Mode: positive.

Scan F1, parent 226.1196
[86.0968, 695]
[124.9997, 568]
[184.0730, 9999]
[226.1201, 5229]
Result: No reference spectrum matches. Candidate ion formulas, none certain: C8H21NO4P+ 0.42. Precursor loses C3H6 to 184.0730. Low-mass fragments fit 86.0968 C5H12N+. Retention time: 765 s. Collision energy 25.

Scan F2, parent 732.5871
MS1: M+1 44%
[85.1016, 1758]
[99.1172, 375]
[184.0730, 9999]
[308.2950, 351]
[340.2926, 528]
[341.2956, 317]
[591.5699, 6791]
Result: Ion formula probably C41H83NO7P+. Retention time: 768 s. Collision energy 25.

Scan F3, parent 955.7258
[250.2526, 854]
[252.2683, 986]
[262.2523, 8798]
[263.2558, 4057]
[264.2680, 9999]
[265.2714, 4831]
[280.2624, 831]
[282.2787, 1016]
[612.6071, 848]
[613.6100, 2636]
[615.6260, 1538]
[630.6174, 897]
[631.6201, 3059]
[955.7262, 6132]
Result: A weak lead: Hex2Cer 42:2;O2, C54H101NO13, [M+H-H2O]+. What was isolated is the M+1 isotope of that ion. Retention time: 769 s. Collision energy 25.

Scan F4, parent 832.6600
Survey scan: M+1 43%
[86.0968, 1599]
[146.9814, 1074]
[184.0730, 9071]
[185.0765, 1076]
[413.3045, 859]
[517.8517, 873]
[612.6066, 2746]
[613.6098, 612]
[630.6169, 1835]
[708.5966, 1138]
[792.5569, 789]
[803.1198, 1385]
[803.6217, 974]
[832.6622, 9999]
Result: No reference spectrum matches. Formula: undetermined. Low-mass fragments fit 86.0968 C5H12N+. Retention time: 775 s. Collision energy 25.

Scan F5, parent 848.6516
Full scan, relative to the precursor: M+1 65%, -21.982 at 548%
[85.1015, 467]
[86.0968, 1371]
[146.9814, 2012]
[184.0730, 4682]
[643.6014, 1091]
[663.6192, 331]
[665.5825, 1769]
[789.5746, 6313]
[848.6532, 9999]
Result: Ion formula probably C48H92NNaO7P+. This ion alone may not settle the call. Retention time: 779 s. Collision energy 25.

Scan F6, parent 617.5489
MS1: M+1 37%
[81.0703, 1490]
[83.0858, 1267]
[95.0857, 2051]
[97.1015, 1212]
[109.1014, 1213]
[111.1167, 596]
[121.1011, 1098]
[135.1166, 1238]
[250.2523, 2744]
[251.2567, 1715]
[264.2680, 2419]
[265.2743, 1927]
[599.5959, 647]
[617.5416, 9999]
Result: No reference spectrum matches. Formula: undetermined. Low-mass fragments fit 95.0857 C7H11+, 83.0858 C6H11+, 81.0703 C6H9+. Retention time: 803 s. Collision energy 25.

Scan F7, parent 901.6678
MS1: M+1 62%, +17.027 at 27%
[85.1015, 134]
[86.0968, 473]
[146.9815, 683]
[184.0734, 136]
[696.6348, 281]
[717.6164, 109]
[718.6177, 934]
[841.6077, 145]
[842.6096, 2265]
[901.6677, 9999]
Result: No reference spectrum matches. Formula: undetermined. Low-mass fragments fit 86.0968 C5H12N+, 85.1015 C6H13+. Retention time: 809 s. Collision energy 25.

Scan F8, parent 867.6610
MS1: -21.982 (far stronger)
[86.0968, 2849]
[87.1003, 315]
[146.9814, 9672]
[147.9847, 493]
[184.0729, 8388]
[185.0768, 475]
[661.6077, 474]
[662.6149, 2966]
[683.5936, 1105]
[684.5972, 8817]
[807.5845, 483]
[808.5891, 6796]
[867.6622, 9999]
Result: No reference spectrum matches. Formula: undetermined. Precursor loses C3H9N to 808.5891. Low-mass fragments fit 86.0968 C5H12N+. Retention time: 833 s. Collision energy 25.

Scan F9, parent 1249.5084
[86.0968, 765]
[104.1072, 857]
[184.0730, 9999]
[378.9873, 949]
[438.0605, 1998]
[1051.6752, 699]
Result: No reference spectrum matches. Formula: undetermined. Low-mass fragments fit 104.1072 C5H14NO+, 86.0968 C5H12N+. The spectrum may be mixed. Retention time: 833 s. Collision energy 25.

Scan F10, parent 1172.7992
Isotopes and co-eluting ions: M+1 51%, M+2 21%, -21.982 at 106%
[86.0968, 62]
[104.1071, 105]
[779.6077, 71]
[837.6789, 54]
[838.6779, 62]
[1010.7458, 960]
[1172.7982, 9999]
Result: Tentatively CCCCCCCCCCCCCCCCCCCCCCCCC=CC(O)C(COC1OC(CO)C(OC2OC(CO)C(OC3OC(CO)C(O)C(O)C3O)C(O)C2O)C(O)C1O)NC(=O)CCCCCCCCCCCCC or a related isomer (C61H115NO18, [M+Na]+). This ion alone may not settle the call. Retention time: 839 s. Collision energy 25.

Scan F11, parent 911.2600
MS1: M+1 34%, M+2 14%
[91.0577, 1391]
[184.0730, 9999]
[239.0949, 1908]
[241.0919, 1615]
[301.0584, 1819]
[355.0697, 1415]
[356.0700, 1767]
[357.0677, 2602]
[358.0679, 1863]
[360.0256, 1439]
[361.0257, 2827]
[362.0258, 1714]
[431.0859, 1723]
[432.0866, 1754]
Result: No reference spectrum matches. Formula: undetermined. Retention time: 858 s. Collision energy 25.

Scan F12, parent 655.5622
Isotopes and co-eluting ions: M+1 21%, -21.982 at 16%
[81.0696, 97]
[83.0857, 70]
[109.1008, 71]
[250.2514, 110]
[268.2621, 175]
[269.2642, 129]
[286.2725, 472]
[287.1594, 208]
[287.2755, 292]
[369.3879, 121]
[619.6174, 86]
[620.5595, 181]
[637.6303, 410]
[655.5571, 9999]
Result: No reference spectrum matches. Formula: undetermined. Low-mass fragments fit 109.1008 C8H13+, 83.0857 C6H11+, 81.0696 C6H9+. Retention time: 862 s. Collision energy 25.

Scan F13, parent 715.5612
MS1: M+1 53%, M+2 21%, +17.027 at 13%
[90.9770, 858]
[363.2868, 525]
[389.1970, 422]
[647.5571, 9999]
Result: Ion formula C43H80KO5+; adduct and structure open. This ion alone may not settle the call. Retention time: 890 s. Collision energy 25.

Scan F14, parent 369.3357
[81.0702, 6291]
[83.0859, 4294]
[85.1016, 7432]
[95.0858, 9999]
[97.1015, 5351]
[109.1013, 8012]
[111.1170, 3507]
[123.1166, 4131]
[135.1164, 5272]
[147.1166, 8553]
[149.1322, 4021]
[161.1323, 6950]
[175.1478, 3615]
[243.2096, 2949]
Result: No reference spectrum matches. Candidate ion formulas, none certain: C23H45O3+ 0.93. Low-mass fragments fit 147.1166 C11H15+, 109.1013 C8H13+, 95.0858 C7H11+. The spectrum may be mixed. Retention time: 891 s. Collision energy 25.

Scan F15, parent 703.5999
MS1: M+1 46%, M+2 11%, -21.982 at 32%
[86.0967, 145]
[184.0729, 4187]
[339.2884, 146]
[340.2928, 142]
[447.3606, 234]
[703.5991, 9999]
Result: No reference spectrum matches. Formula: undetermined. Retention time: 894 s. Collision energy 25.

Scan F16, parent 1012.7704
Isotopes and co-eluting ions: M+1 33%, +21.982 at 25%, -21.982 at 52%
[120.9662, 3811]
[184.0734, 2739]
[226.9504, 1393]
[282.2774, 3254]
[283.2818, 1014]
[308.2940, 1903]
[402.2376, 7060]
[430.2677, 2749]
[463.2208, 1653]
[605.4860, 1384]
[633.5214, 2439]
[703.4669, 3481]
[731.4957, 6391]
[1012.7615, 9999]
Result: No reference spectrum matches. Formula: undetermined. Retention time: 913 s. Collision energy 25.

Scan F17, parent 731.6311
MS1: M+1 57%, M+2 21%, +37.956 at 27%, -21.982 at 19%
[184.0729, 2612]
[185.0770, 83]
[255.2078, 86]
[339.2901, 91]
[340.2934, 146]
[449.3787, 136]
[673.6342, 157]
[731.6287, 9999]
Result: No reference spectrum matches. Candidate ion formulas, none certain: C43H88O6P+ 0.17. Retention time: 920 s. Collision energy 25.

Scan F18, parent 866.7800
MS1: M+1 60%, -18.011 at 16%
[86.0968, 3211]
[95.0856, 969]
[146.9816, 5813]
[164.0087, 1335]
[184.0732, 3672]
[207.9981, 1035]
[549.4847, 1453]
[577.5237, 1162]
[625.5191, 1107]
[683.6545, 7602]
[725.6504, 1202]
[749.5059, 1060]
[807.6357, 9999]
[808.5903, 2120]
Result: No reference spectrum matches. Formula: undetermined. Low-mass fragments fit 95.0856 C7H11+, 86.0968 C5H12N+. Retention time: 921 s. Collision energy 25.

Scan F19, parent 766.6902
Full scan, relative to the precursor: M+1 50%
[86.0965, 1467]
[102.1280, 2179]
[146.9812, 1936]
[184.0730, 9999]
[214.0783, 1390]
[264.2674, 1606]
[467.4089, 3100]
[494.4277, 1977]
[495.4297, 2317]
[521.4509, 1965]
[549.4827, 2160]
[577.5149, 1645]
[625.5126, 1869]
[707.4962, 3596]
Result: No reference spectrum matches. Formula: undetermined. Low-mass fragments fit 102.1280 C6H16N+, 86.0965 C5H12N+. Retention time: 952 s. Collision energy 25.

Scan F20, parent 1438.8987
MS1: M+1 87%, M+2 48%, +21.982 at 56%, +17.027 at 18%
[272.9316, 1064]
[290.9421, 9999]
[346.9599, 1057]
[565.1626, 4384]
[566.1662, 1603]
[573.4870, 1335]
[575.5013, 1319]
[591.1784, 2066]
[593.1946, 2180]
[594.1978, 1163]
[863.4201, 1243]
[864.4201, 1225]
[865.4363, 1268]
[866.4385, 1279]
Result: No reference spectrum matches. Formula: undetermined. Retention time: 961 s. Collision energy 25.

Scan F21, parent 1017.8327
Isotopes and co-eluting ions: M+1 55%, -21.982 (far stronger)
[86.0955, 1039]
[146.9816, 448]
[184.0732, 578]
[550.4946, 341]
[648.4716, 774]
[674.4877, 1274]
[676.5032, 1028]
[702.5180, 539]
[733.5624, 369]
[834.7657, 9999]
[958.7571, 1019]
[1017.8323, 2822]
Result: Ion formula probably C59H115N2NaO7P+. This ion alone may not settle the call. Retention time: 978 s. Collision energy 25.

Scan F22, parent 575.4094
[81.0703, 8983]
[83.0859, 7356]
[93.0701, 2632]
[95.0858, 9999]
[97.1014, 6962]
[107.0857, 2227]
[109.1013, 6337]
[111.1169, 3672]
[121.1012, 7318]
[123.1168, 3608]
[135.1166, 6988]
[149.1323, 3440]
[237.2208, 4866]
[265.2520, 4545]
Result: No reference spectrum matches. Candidate ion formulas, none certain: C38H55O4+ 0.39. Low-mass fragments fit 95.0858 C7H11+, 83.0859 C6H11+, 81.0703 C6H9+. The spectrum may be mixed. Retention time: 985 s. Collision energy 25.

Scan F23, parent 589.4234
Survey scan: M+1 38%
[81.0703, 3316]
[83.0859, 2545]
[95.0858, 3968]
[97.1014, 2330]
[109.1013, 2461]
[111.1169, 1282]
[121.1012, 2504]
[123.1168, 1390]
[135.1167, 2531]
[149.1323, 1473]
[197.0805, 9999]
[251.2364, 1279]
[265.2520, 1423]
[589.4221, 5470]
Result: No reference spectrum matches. Candidate ion formulas, none certain: C39H57O4+ 0.84. Assuming C39H57O4+: peaks explained: 197.0805 C10H13O4+, 95.0858 C7H11+, 83.0859 C6H11+, 81.0703 C6H9+. Retention time: 986 s. Collision energy 25.

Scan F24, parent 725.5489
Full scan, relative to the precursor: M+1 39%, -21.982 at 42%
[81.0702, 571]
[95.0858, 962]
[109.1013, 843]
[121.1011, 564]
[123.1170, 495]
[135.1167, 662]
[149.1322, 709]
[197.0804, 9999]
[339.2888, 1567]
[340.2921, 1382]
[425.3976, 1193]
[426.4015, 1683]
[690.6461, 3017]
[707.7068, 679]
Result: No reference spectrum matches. Formula: undetermined. Low-mass fragments fit 149.1322 C11H17+, 109.1013 C8H13+, 95.0858 C7H11+. Retention time: 986 s. Collision energy 25.

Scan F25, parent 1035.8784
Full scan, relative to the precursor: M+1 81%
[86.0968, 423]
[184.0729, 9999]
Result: Assigned ions: 184.0729 C5H15NO4P+, 86.0968 C5H12N+. Ion formula probably C62H120N2O7P+. Retention time: 989 s. Collision energy 25.

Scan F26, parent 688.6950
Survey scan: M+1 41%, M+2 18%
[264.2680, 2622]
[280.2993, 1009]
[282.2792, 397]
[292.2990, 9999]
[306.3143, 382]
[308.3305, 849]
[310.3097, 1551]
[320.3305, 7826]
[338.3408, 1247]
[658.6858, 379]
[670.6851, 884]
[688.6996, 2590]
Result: Ion formula C46H90NO2+; adduct and structure open. Retention time: 991 s. Collision energy 25.

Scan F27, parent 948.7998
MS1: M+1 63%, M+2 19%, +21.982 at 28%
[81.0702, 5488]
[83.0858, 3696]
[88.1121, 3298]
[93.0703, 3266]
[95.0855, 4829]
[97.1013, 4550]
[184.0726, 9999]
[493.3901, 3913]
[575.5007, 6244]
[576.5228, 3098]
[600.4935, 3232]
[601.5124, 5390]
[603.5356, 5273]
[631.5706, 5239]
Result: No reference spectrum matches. Formula: undetermined. Low-mass fragments fit 97.1013 C7H13+, 95.0855 C7H11+, 81.0702 C6H9+. Retention time: 992 s. Collision energy 25.

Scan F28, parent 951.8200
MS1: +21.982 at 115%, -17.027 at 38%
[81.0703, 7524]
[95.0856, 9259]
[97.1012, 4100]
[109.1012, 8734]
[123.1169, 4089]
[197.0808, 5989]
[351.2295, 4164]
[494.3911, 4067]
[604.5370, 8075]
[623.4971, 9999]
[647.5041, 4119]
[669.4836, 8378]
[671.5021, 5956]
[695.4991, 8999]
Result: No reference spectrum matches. Formula: undetermined. Low-mass fragments fit 109.1012 C8H13+, 95.0856 C7H11+, 81.0703 C6H9+. Retention time: 1008 s. Collision energy 25.

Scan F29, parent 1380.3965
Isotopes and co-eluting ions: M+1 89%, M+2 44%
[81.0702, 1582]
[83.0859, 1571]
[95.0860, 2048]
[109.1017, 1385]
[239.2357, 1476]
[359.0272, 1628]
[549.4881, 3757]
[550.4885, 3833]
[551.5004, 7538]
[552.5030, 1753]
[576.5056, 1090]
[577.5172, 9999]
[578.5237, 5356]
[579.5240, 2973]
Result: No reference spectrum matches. Formula: undetermined. Low-mass fragments fit 95.0860 C7H11+, 83.0859 C6H11+, 81.0702 C6H9+. Retention time: 1018 s. Collision energy 25.

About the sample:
Species: Homo sapiens
Instrument: ABI Sciex 6600 TripleTOF
Genotype: circLARP2 knockout
Strain: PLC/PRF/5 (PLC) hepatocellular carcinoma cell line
Material: Cultured cells
This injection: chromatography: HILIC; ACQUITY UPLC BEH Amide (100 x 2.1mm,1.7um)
Title: A Mammalian Conserved Circular RNA CircLARP2 Regulates Hepatocellular Carcinoma Metastasis and Lipid Metabolism (Part 1)
Accession: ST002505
